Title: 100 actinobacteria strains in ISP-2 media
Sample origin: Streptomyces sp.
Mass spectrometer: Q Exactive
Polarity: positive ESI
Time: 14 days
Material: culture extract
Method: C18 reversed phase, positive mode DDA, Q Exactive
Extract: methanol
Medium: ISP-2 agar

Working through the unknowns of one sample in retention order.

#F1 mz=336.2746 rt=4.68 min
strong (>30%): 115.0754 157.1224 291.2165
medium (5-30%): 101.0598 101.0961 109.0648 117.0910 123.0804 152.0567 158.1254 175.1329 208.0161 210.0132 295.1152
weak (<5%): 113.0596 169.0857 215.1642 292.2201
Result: Ion C17H38NO5+, likely [M+NH4]+ of C17H34O5; structure open.
Assigned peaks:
m/z 291.2165 C15H31O5+ (loss of C2H7N)
m/z 175.1329 C9H19O3+ (loss of C8H19NO2)
m/z 169.0857 C9H13O3+ (loss of C8H25NO2)
m/z 157.1224 C9H17O2+ (loss of C8H21NO3)
m/z 123.0804 C8H11O+
m/z 117.0910 C6H13O2+
m/z 115.0754 C6H11O2+
m/z 113.0596 C6H9O2+
m/z 109.0648 C7H9O+
m/z 101.0961 C6H13O+
m/z 101.0598 C5H9O2+

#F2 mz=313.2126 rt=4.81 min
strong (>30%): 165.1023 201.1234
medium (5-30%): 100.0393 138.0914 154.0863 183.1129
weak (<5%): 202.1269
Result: Ion formula probably C16H29N2O4+.
Assigned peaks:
m/z 201.1234 C9H17N2O3+ (loss of C7H12O)
m/z 183.1129 C9H15N2O2+ (loss of C7H14O2)
m/z 165.1023 C9H13N2O+ (loss of C7H16O3)
m/z 154.0863 C8H12NO2+ (loss of C8H17NO2)
m/z 138.0914 C8H12NO+ (loss of C8H17NO3)
m/z 100.0393 C4H6NO2+

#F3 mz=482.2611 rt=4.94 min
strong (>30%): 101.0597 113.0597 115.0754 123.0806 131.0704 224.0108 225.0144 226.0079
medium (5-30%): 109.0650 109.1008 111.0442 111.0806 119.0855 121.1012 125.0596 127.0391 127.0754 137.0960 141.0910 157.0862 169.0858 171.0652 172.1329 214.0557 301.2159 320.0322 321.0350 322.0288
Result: Fragments with one fitting formula: 157.0862 C8H13O3+, 141.0910 C8H13O2+, 137.0960 C9H13O+, 131.0704 C6H11O3+, 127.0754 C7H11O2+, 127.0391 C6H7O3+, 123.0806 C8H11O+, 121.1012 C9H13+, 119.0855 C9H11+, 115.0754 C6H11O2+, 113.0597 C6H9O2+, 111.0806 C7H11O+, 111.0442 C6H7O2+, 109.1008 C8H13+, 109.0650 C7H9O+, 101.0597 C5H9O2+. No formula scored well. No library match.

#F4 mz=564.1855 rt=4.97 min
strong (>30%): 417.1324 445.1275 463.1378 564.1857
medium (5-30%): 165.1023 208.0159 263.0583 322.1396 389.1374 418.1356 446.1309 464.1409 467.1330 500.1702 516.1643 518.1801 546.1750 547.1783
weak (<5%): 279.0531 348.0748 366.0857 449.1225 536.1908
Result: Mass differences fit H2O to 546.1750, CH2O2 to 518.1801, CH2O2 + H2O to 500.1702. Fragments with one fitting formula: 165.1023 C9H13N2O+. Tentative formulas, best first: C22H34N3O12S+ (97% of fragment height). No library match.

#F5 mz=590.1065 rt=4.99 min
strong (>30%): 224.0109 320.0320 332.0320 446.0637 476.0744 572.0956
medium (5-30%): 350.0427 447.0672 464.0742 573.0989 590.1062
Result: Mass differences fit H2O to 572.0956. Tentative formulas, best first: C22H22F2N3O14+ (95% of fragment height). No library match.

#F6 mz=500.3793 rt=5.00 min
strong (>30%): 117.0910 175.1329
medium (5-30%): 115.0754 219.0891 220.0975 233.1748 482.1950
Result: Likely PPG (8), CC(O)COC(C)COC(C)COC(C)COC(C)COC(C)COC(C)COC(C)CO (C24H50O9, [M+NH4]+). Likely class: Organooxygen compounds.
Chance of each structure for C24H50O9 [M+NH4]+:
PPG (8), CC(O)COC(C)COC(C)COC(C)COC(C)COC(C)COC(C)COC(C)CO: 0.74
OCCCOCCCOCCCOCCCOCCCOCCCOCCCOCCCO: 0.05
CC(O)COC(C)COC(C)COC(C)COCC(C)OCC(C)OCC(C)OCC(C)O: 0.04
not listed: 0.17
Assigned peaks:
m/z 233.1748 C12H25O4+
m/z 175.1329 C9H19O3+
m/z 117.0910 C6H13O2+
m/z 115.0754 C6H11O2+

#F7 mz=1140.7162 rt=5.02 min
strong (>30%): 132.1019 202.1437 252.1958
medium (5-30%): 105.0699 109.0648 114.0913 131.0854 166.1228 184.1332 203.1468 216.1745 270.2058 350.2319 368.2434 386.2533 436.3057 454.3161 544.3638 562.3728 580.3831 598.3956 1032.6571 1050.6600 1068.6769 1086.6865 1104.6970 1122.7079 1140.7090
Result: Tentatively Linearmycin A, CC(=CC=CC=CC=CCCC=CC(C)C(O)C(C)C(O)C=CC=CC=CC=CC=CCC(O)C(C)C(=O)CC(O)CC(O)CC(O)C=CCC(O)CC(O)CC(O)CC(O)C=CCC(O)C=CCC(O)CC(O)CCCN)C(=O)O or a related isomer (C64H101NO16, [M+H]+).
Chance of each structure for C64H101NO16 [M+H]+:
Linearmycin A, CC(=CC=CC=CC=CCCC=CC(C)C(O)C(C)C(O)C=CC=CC=CC=CC=CCC(O)C(C)C(=O)CC(O)CC(O)CC(O)C=CCC(O)CC(O)CC(O)CC(O)C=CCC(O)C=CCC(O)CC(O)CCCN)C(=O)O: 0.11
not listed: 0.89
Assigned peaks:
m/z 1140.7090 C64H102NO16+ (precursor)
m/z 1122.7079 C64H100NO15+ (loss of H2O)
m/z 1104.6970 C64H98NO14+ (loss of 2 H2O)
m/z 1086.6865 C64H96NO13+ (loss of 3 H2O)
m/z 1068.6769 C64H94NO12+ (loss of H8O4)
m/z 1032.6571 C57H94NO15+ (loss of C7H8O)
m/z 454.3161 C25H44NO6+
m/z 436.3057 C25H42NO5+
m/z 386.2533 C20H36NO6+
m/z 368.2434 C20H34NO5+
m/z 350.2319 C20H32NO4+
m/z 270.2058 C15H28NO3+
m/z 252.1958 C15H26NO2+
m/z 216.1745 C15H22N+
m/z 202.1437 C10H20NO3+
m/z 184.1332 C10H18NO2+
m/z 166.1228 C10H16NO+
m/z 132.1019 C6H14NO2+
m/z 131.0854 C10H11+
m/z 114.0913 C6H12NO+
m/z 109.0648 C7H9O+
m/z 105.0699 C8H9+

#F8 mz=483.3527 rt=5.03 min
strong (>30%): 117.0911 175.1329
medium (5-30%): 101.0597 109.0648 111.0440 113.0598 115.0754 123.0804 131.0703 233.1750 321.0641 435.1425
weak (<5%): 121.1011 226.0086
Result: Tentatively PPG (8), CC(O)COC(C)COC(C)COC(C)COC(C)COC(C)COC(C)COC(C)CO (C24H50O9, [M+H]+). Likely class: Organooxygen compounds.
Chance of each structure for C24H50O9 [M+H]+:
PPG (8), CC(O)COC(C)COC(C)COC(C)COC(C)COC(C)COC(C)COC(C)CO: 0.67
not listed: 0.33
Assigned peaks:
m/z 233.1750 C12H25O4+
m/z 175.1329 C9H19O3+
m/z 131.0703 C6H11O3+
m/z 123.0804 C8H11O+
m/z 121.1011 C9H13+
m/z 117.0911 C6H13O2+
m/z 115.0754 C6H11O2+
m/z 113.0598 C6H9O2+
m/z 111.0440 C6H7O2+
m/z 109.0648 C7H9O+
m/z 101.0597 C5H9O2+

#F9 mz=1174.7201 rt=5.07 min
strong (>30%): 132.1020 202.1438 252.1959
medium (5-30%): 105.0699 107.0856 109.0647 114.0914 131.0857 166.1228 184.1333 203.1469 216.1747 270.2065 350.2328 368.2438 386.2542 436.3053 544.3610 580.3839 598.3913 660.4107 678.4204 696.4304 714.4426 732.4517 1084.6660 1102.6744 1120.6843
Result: Fragments with one fitting formula: 166.1228 C10H16NO+, 132.1020 C6H14NO2+, 131.0857 C10H11+, 114.0914 C6H12NO+, 109.0647 C7H9O+, 107.0856 C8H11+, 105.0699 C8H9+. No formula scored well. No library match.

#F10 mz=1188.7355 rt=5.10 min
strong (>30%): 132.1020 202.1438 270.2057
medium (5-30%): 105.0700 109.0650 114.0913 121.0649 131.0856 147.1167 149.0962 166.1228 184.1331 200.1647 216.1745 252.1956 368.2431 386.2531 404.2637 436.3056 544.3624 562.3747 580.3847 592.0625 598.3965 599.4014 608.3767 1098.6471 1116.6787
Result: Fragments with one fitting formula: 166.1228 C10H16NO+, 149.0962 C10H13O+, 147.1167 C11H15+, 132.1020 C6H14NO2+, 131.0856 C10H11+, 121.0649 C8H9O+, 114.0913 C6H12NO+, 109.0650 C7H9O+, 105.0700 C8H9+. No formula scored well. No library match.

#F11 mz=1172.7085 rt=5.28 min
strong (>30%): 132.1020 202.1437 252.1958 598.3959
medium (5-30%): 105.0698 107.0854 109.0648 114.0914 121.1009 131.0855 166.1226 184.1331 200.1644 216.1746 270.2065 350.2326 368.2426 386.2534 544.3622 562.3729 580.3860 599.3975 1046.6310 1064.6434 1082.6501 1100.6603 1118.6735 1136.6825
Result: Ion formula probably C57H103N3NaO20+. This ion alone may not settle the call.
Assigned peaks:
m/z 386.2534 C20H36NO6+
m/z 350.2326 C20H32NO4+
m/z 270.2065 C15H28NO3+
m/z 252.1958 C15H26NO2+
m/z 216.1746 C15H22N+
m/z 202.1437 C10H20NO3+
m/z 200.1644 C11H22NO2+
m/z 184.1331 C10H18NO2+
m/z 166.1226 C10H16NO+
m/z 132.1020 C6H14NO2+
m/z 131.0855 C10H11+
m/z 121.1009 C9H13+
m/z 114.0914 C6H12NO+
m/z 109.0648 C7H9O+
m/z 107.0854 C8H11+
m/z 105.0698 C8H9+

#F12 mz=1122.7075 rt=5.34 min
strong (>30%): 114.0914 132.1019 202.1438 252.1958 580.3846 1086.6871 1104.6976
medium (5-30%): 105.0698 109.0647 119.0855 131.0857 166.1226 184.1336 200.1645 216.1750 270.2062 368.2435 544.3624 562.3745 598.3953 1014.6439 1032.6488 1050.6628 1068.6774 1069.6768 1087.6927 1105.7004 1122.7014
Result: Tentatively Linearmycin A, CC(=CC=CC=CC=CCCC=CC(C)C(O)C(C)C(O)C=CC=CC=CC=CC=CCC(O)C(C)C(=O)CC(O)CC(O)CC(O)C=CCC(O)CC(O)CC(O)CC(O)C=CCC(O)C=CCC(O)CC(O)CCCN)C(=O)O or a related isomer (C64H101NO16, [M+H-H2O]+).
Chance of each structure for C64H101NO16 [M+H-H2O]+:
Linearmycin A, CC(=CC=CC=CC=CCCC=CC(C)C(O)C(C)C(O)C=CC=CC=CC=CC=CCC(O)C(C)C(=O)CC(O)CC(O)CC(O)C=CCC(O)CC(O)CC(O)CC(O)C=CCC(O)C=CCC(O)CC(O)CCCN)C(=O)O: 0.18
not listed: 0.82
Assigned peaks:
m/z 1122.7014 C64H100NO15+ (precursor)
m/z 1104.6976 C64H98NO14+ (loss of H2O)
m/z 1086.6871 C64H96NO13+ (loss of 2 H2O)
m/z 1068.6774 C64H94NO12+ (loss of 3 H2O)
m/z 368.2435 C20H34NO5+
m/z 270.2062 C15H28NO3+
m/z 252.1958 C15H26NO2+
m/z 216.1750 C15H22N+
m/z 202.1438 C10H20NO3+
m/z 200.1645 C11H22NO2+
m/z 184.1336 C10H18NO2+
m/z 166.1226 C10H16NO+
m/z 132.1019 C6H14NO2+
m/z 131.0857 C10H11+
m/z 119.0855 C9H11+
m/z 114.0914 C6H12NO+
m/z 109.0647 C7H9O+
m/z 105.0698 C8H9+

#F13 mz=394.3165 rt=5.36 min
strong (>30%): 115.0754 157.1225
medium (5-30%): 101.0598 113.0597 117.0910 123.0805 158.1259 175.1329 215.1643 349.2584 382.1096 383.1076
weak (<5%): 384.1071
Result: Mass differences fit C2H7N to 349.2584. Fragments with one fitting formula: 157.1225 C9H17O2+, 123.0805 C8H11O+, 117.0910 C6H13O2+, 115.0754 C6H11O2+, 113.0597 C6H9O2+, 101.0598 C5H9O2+. Tentative formulas, best first: C20H44NO6+ (69% of fragment height). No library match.

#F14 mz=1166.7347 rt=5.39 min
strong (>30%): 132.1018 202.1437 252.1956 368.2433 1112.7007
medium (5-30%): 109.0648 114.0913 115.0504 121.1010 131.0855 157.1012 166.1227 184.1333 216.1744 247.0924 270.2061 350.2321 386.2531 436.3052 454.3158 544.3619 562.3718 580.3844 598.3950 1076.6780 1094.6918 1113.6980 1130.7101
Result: Tentatively Linearmycin B, CC(=CC=CC=CC=CC=CCCC=CC(C)C(O)C(C)C(O)C=CC=CC=CC=CC=CCC(O)C(C)C(=O)CC(O)CC(O)CC(O)C=CCC(O)CC(O)CC(O)CC(O)C=CCC(O)C=CCC(O)CC(O)CCCN)C(=O)O or a related isomer (C66H103NO16, [M+H]+).
Chance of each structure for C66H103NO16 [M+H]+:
Linearmycin B, CC(=CC=CC=CC=CC=CCCC=CC(C)C(O)C(C)C(O)C=CC=CC=CC=CC=CCC(O)C(C)C(=O)CC(O)CC(O)CC(O)C=CCC(O)CC(O)CC(O)CC(O)C=CCC(O)C=CCC(O)CC(O)CCCN)C(=O)O: 0.20
not listed: 0.80
Assigned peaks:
m/z 1130.7101 C66H100NO14+ (loss of 2 H2O)
m/z 1113.6980 C62H99NO16+•
m/z 1112.7007 C66H98NO13+ (loss of 3 H2O)
m/z 1094.6918 C66H96NO12+ (loss of H8O4)
m/z 1076.6780 C66H94NO11+ (loss of H10O5)
m/z 454.3158 C25H44NO6+
m/z 436.3052 C25H42NO5+
m/z 386.2531 C20H36NO6+
m/z 368.2433 C20H34NO5+
m/z 350.2321 C20H32NO4+
m/z 270.2061 C15H28NO3+
m/z 252.1956 C15H26NO2+
m/z 216.1744 C15H22N+
m/z 202.1437 C10H20NO3+
m/z 184.1333 C10H18NO2+
m/z 166.1227 C10H16NO+
m/z 157.1012 C12H13+
m/z 132.1018 C6H14NO2+
m/z 131.0855 C10H11+
m/z 121.1010 C9H13+
m/z 114.0913 C6H12NO+
m/z 109.0648 C7H9O+

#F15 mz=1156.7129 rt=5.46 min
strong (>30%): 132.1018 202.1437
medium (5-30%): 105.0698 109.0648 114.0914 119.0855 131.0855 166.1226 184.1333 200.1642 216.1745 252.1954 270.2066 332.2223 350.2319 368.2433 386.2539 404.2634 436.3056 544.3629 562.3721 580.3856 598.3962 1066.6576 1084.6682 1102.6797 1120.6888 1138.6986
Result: Mass differences fit 2 H2O to 1120.6888, 3 H2O to 1102.6797. Fragments with one fitting formula: 132.1018 C6H14NO2+, 131.0855 C10H11+, 119.0855 C9H11+, 114.0914 C6H12NO+, 109.0648 C7H9O+, 105.0698 C8H9+. No formula scored well. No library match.

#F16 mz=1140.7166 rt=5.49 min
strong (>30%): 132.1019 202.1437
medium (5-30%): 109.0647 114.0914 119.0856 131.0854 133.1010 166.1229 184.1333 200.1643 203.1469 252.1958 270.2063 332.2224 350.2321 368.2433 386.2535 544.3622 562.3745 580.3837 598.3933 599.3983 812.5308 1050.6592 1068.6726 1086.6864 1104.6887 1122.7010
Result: Tentatively Linearmycin A, CC(=CC=CC=CC=CCCC=CC(C)C(O)C(C)C(O)C=CC=CC=CC=CC=CCC(O)C(C)C(=O)CC(O)CC(O)CC(O)C=CCC(O)CC(O)CC(O)CC(O)C=CCC(O)C=CCC(O)CC(O)CCCN)C(=O)O or a related isomer (C64H101NO16, [M+H]+).
Chance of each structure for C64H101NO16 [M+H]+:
Linearmycin A, CC(=CC=CC=CC=CCCC=CC(C)C(O)C(C)C(O)C=CC=CC=CC=CC=CCC(O)C(C)C(=O)CC(O)CC(O)CC(O)C=CCC(O)CC(O)CC(O)CC(O)C=CCC(O)C=CCC(O)CC(O)CCCN)C(=O)O: 0.11
not listed: 0.89
Assigned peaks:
m/z 1086.6864 C64H96NO13+ (loss of 3 H2O)
m/z 1068.6726 C64H94NO12+ (loss of H8O4)
m/z 1050.6592 C61H94O14+•
m/z 812.5308 C47H74NO10+
m/z 386.2535 C20H36NO6+
m/z 368.2433 C20H34NO5+
m/z 350.2321 C20H32NO4+
m/z 332.2224 C20H30NO3+
m/z 270.2063 C15H28NO3+
m/z 252.1958 C15H26NO2+
m/z 202.1437 C10H20NO3+
m/z 200.1643 C11H22NO2+
m/z 184.1333 C10H18NO2+
m/z 166.1229 C10H16NO+
m/z 133.1010 C10H13+
m/z 132.1019 C6H14NO2+
m/z 131.0854 C10H11+
m/z 119.0856 C9H11+
m/z 114.0914 C6H12NO+
m/z 109.0647 C7H9O+

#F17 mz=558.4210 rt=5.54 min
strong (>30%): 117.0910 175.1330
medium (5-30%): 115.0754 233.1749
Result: Tentatively PPG (9), CC(O)COC(C)COC(C)COC(C)COC(C)COC(C)COC(C)COC(C)COC(C)CO (C27H56O10, [M+NH4]+). Likely class: Organooxygen compounds.
Chance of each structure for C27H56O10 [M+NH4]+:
PPG (9), CC(O)COC(C)COC(C)COC(C)COC(C)COC(C)COC(C)COC(C)COC(C)CO: 0.67
not listed: 0.33
Assigned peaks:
m/z 233.1749 C12H25O4+
m/z 175.1330 C9H19O3+
m/z 117.0910 C6H13O2+
m/z 115.0754 C6H11O2+

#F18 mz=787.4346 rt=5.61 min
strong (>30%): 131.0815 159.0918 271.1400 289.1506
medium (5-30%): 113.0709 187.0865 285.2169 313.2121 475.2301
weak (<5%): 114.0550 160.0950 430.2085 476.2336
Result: Ion C38H59N8O10+, likely [M+H]+ of C38H58N8O10; structure open. Likely class: Carboxylic acids and derivatives.
Assigned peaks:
m/z 285.2169 C15H29N2O3+
m/z 187.0865 C11H11N2O+
m/z 159.0918 C10H11N2+
m/z 131.0815 C5H11N2O2+
m/z 114.0550 C5H8NO2+
m/z 113.0709 C5H9N2O+

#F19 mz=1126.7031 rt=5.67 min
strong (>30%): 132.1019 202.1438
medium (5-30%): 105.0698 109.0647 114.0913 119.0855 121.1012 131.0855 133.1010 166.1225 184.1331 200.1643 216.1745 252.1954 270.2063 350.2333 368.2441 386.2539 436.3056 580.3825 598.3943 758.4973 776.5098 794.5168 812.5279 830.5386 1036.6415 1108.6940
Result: Fragments with one fitting formula: 133.1010 C10H13+, 132.1019 C6H14NO2+, 131.0855 C10H11+, 121.1012 C9H13+, 119.0855 C9H11+, 114.0913 C6H12NO+, 109.0647 C7H9O+, 105.0698 C8H9+. No formula scored well. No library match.
